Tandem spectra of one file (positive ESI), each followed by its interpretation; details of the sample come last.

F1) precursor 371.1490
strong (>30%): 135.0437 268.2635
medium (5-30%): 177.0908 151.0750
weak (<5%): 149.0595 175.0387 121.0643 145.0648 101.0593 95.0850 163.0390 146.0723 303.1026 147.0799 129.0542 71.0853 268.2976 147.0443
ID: Tentatively Kusunokinin, COc1ccc(CC2COC(=O)C2Cc2ccc3c(c2)OCO3)cc1OC (C21H22O6, [M+H]+). Likely class: Furanoid lignans. tR 633 s.
Candidates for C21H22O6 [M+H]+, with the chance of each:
  Kusunokinin, COc1ccc(CC2COC(=O)C2Cc2ccc3c(c2)OCO3)cc1OC 0.54
  not listed 0.46
Peak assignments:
  177.0908 = C11H13O2+
  175.0387 = C10H7O3+
  151.0750 = C9H11O2+
  149.0595 = C9H9O2+
  135.0437 = C8H7O2+

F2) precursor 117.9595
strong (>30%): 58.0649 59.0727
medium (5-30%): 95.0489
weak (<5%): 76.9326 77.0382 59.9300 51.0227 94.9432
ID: Unknown. tR 631 s.

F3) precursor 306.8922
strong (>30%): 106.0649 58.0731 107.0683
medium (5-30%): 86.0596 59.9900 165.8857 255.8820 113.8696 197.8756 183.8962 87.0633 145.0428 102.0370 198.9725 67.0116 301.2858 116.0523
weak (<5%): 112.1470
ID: Small ions: 106.0649 C7H8N+, 86.0596 C4H8NO+. tR 637 s.

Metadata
Source: Piper
Instrument: Orbitrap ID-X
Study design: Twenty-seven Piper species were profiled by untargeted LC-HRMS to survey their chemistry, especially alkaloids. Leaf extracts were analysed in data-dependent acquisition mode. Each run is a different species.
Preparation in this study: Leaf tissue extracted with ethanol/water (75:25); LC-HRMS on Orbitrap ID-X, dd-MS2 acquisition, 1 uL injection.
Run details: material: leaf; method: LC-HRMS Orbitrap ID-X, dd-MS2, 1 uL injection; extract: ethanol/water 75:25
Project: Piper Plants LC-HRMS Screening
MassIVE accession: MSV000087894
